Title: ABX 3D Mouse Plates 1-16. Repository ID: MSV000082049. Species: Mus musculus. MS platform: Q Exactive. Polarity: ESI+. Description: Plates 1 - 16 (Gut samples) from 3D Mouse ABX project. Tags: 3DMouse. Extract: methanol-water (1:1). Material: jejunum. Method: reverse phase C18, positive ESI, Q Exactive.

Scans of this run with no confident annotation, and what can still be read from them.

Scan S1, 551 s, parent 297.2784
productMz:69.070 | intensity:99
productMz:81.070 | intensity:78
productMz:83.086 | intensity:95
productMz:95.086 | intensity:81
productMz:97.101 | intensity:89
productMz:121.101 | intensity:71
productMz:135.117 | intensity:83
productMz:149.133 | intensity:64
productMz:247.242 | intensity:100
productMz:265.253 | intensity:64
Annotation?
Tentatively the lipid FA 18:1 methyl ester (C19H36O2, [M+H]+).
Fragment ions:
69.070: C5H9+
81.070: C6H9+
83.086: C6H11+
95.086: C7H11+
97.101: C7H13+
121.101: C9H13+
135.117: C10H15+
149.133: C11H17+
247.242: C18H31+ loss of CH6O2
265.253: C18H33O+ loss of CH4O

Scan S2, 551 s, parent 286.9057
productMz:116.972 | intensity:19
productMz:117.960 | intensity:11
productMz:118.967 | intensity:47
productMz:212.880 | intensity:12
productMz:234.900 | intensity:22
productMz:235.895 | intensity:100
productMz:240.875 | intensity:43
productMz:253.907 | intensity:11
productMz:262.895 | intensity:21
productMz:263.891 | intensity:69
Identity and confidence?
Likely inorganic or metal-containing ion.

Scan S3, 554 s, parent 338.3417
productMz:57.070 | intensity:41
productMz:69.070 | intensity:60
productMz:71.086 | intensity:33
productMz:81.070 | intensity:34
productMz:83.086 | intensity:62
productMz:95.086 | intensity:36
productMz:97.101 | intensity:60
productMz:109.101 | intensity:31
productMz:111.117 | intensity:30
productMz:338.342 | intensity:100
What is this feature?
Ion C22H44NO+, likely [M+H]+ of C22H43NO; structure open.
Fragment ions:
57.070: C4H9+
69.070: C5H9+
71.086: C5H11+
81.070: C6H9+
83.086: C6H11+
95.086: C7H11+
97.101: C7H13+
109.101: C8H13+
111.117: C8H15+
338.342: precursor

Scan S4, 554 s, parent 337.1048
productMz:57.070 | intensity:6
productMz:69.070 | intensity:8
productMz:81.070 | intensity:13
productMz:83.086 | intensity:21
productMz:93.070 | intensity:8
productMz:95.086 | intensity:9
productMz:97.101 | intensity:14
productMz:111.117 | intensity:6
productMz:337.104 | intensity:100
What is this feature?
Ion C18H18NaO5+, likely [M+Na]+ of C18H18O5; structure open. This scan alone may not settle the call.
Fragment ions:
57.070: C4H9+
69.070: C5H9+
81.070: C6H9+
83.086: C6H11+
93.070: C7H9+
95.086: C7H11+
97.101: C7H13+
337.104: precursor

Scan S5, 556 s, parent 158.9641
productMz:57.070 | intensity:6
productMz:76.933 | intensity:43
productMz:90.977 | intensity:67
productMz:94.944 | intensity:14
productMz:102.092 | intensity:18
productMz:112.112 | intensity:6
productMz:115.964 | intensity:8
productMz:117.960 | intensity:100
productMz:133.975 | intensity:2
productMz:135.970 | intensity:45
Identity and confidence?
Likely inorganic or metal-containing ion.

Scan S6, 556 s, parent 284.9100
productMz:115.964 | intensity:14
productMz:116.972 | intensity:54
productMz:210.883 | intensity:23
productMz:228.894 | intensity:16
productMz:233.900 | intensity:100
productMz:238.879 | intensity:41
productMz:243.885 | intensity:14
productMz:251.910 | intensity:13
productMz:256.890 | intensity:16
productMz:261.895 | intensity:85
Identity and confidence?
Likely inorganic or metal-containing ion.

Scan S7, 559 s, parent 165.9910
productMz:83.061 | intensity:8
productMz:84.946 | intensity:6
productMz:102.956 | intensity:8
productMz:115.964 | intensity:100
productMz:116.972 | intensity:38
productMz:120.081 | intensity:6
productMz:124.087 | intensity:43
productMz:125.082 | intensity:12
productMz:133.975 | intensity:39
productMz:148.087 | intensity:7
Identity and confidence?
Likely inorganic or metal-containing ion.

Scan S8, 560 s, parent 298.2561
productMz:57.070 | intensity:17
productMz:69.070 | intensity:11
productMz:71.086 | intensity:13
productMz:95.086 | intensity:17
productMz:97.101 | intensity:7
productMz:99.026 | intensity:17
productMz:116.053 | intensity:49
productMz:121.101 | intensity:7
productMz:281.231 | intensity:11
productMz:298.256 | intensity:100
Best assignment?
Ion formula C18H36NS+; adduct and structure open. This scan alone may not settle the call.
Fragment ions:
57.070: C4H9+
69.070: C5H9+
71.086: C5H11+
95.086: C7H11+
97.101: C7H13+
99.026: C5H7S+
116.053: C5H10NS+
121.101: C9H13+
281.231: C18H33S+ loss of NH3
298.256: precursor

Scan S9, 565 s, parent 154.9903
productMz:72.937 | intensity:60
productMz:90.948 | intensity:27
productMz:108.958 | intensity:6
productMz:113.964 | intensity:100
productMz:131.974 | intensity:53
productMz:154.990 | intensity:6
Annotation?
Likely inorganic or metal-containing ion.

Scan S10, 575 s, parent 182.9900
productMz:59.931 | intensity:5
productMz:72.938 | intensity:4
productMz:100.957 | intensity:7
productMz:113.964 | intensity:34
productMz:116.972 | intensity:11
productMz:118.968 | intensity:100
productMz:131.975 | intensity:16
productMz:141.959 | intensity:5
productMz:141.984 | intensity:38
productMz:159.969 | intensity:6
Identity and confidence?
Likely inorganic or metal-containing ion.

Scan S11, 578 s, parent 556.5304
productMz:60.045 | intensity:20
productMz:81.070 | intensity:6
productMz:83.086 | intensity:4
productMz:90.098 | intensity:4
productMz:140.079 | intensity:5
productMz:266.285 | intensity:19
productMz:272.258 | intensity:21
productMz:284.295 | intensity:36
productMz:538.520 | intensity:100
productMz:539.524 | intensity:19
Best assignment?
Likely the lipid Cer 34:0;O3 (C34H69NO4, [M+H]+).
Fragment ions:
60.045: C2H6NO+
81.070: C6H9+
83.086: C6H11+
266.285: C18H36N+
272.258: C16H34NO2+
284.295: C18H38NO+
538.520: C34H68NO3+ loss of H2O

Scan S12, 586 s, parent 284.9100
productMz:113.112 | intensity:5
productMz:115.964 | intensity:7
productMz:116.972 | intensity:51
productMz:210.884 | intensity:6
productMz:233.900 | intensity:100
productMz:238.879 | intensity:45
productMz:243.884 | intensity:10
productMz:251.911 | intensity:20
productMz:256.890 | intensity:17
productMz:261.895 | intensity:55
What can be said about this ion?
Likely inorganic or metal-containing ion.

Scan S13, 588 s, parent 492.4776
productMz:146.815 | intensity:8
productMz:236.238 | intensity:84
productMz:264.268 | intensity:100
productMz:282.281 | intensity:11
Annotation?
Tentatively the lipid Cer 32:1;O2 (C32H63NO3, [M+H-H2O]+).
Fragment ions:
236.238: C16H30N+
264.268: C18H34N+
282.281: C18H36NO+

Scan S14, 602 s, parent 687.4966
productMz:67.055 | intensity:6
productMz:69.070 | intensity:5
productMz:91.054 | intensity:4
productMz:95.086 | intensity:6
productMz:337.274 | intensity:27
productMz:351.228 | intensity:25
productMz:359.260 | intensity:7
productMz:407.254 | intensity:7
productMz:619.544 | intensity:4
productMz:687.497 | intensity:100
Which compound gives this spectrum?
Tentative composition C43H68NaO5+.
Fragment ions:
67.055: C5H7+
69.070: C5H9+
91.054: C7H7+
95.086: C7H11+
337.274: C21H37O3+
359.260: C23H35O3+
687.497: precursor

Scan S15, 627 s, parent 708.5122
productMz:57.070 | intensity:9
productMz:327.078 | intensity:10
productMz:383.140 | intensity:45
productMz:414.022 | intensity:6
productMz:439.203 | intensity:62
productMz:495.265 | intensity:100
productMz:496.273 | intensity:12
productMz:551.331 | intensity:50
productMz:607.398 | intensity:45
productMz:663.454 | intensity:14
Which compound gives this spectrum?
Ranked ion formulas (unconfirmed): C44H71NO4P+ 0.15. Losses from the precursor: C2H7N to 663.454. Low-mass fragments fit 57.070 C4H9+.
